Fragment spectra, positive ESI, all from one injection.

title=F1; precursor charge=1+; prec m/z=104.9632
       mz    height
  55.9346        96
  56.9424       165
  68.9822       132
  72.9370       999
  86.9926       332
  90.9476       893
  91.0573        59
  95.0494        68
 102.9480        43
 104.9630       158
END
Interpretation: Reads as inorganic or metal-containing ion. Confidence 0.80. Eluted at 0.3 min. Energy setting: 60.

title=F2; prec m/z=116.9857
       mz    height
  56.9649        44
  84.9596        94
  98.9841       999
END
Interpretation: Reads as inorganic or metal-containing ion. Confidence 0.80. Eluted at 0.3 min. Energy setting: 60.

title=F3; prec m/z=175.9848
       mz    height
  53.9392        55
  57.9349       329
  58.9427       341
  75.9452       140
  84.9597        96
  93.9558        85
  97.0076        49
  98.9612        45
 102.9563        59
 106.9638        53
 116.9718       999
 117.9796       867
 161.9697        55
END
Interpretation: Reads as inorganic or metal-containing ion. Confidence 0.80. Eluted at 0.3 min. Energy setting: 60.

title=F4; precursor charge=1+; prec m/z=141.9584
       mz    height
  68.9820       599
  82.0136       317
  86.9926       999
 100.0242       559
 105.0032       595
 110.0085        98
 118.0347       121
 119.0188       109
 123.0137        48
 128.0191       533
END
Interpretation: Reads as inorganic or metal-containing ion. A better scan would help confirm this. Confidence 0.78. The spectrum may be mixed. Eluted at 0.4 min. Energy setting: 60.

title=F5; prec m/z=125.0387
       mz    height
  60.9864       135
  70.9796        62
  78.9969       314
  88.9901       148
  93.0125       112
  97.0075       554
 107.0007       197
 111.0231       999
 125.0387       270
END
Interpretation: Reads as aluminium adduct ion (AlC2H10O4+). A better scan would help confirm this. Confidence 0.84. Eluted at 0.4 min. Energy setting: 60.

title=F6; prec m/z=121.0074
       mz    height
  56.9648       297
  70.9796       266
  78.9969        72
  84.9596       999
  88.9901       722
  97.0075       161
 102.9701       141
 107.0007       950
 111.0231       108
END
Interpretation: Reads as calcium adduct ion (CaC4H5N2+). Confidence 0.91. Eluted at 0.4 min. Energy setting: 60.

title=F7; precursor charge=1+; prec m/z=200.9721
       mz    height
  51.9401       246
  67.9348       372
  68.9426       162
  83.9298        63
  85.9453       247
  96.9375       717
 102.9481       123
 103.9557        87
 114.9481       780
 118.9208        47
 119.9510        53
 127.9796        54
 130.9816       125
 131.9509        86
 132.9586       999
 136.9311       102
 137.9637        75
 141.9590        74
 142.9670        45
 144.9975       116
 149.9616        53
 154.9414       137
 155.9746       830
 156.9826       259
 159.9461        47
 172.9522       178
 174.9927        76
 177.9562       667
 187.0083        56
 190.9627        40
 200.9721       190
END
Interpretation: Reads as inorganic or metal-containing ion. Confidence 0.80. Eluted at 0.4 min. Energy setting: 60.

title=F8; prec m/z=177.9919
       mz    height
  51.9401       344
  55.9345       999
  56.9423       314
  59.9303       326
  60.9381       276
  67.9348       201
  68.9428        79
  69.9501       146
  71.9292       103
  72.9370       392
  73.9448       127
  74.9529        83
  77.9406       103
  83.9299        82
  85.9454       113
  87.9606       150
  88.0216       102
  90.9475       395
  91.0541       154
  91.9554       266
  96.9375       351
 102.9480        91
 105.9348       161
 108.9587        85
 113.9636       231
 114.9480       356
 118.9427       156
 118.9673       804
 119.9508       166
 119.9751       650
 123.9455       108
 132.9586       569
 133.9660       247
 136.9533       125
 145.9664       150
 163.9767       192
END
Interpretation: Reads as inorganic or metal-containing ion. Confidence 0.80. The spectrum may be mixed. Eluted at 0.4 min. Energy setting: 60.

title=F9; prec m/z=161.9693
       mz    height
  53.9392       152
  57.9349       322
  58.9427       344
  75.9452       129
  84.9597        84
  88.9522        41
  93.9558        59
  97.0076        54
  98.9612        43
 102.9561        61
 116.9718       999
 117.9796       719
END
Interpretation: Reads as inorganic or metal-containing ion. Confidence 0.80. Eluted at 0.4 min. Energy setting: 60.

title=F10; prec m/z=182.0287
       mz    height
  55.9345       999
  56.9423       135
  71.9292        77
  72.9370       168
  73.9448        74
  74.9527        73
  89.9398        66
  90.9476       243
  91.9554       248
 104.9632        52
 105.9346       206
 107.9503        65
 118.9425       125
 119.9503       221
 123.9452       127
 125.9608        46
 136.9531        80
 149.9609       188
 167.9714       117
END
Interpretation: Reads as inorganic or metal-containing ion. Confidence 0.80. The spectrum may be mixed. Eluted at 0.3 min. Energy setting: 60.

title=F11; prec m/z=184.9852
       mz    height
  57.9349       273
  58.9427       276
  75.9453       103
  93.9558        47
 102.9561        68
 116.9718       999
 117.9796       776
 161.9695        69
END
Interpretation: Reads as inorganic or metal-containing ion. Confidence 0.80. Eluted at 0.4 min. Energy setting: 60.

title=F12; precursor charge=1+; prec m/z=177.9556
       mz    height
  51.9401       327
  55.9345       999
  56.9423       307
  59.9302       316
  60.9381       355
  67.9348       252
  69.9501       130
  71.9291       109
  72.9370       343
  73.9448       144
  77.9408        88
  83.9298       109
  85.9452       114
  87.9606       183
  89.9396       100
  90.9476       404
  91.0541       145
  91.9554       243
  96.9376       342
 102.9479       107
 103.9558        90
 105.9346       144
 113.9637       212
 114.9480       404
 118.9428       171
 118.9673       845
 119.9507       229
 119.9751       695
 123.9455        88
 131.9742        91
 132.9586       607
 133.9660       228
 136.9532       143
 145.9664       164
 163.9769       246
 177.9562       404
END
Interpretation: Reads as inorganic or metal-containing ion. Confidence 0.80. The spectrum may be mixed. Eluted at 0.4 min. Energy setting: 60.

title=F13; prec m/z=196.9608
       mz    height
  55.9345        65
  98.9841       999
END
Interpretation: Reads as inorganic or metal-containing ion. Confidence 0.80. Eluted at 0.3 min. Energy setting: 60.

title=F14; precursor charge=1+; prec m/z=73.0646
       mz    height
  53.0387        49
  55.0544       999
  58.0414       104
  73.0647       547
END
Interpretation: Likely formula C4H8O ([M+H]+, ion C4H9O+). Likely class: Organooxygen compounds. Confidence 0.95. The spectrum may be mixed. Eluted at 0.4 min. Energy setting: 60.
Annotated peaks: 55.0544 C4H7+ loss of H2O; 73.0647 C4H9O+ precursor
Possible structures for C4H8O [M+H]+ (probability): Butanone, CCC(C)=O: 30%; 2-methylpropanal, CC(C)C=O: 11%; not listed: 59%

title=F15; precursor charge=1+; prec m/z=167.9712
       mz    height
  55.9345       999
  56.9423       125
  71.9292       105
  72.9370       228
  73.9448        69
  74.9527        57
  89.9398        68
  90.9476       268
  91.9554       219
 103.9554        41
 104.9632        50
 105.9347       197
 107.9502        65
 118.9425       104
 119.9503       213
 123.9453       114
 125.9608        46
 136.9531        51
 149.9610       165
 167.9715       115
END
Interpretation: Reads as inorganic or metal-containing ion. Confidence 0.80. Eluted at 0.4 min. Energy setting: 60.

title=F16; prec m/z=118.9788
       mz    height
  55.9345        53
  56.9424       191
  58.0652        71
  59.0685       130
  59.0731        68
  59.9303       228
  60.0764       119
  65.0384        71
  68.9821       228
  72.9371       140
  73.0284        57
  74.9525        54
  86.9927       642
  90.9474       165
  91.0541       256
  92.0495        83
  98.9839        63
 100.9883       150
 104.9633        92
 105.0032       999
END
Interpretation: No formula scored well. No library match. The spectrum may be mixed. Eluted at 0.3 min. Energy setting: 60.

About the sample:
Mass spectrometer: Thermo Q Exactive Orbitrap
Run type: pooled QC
Method: positive mode
This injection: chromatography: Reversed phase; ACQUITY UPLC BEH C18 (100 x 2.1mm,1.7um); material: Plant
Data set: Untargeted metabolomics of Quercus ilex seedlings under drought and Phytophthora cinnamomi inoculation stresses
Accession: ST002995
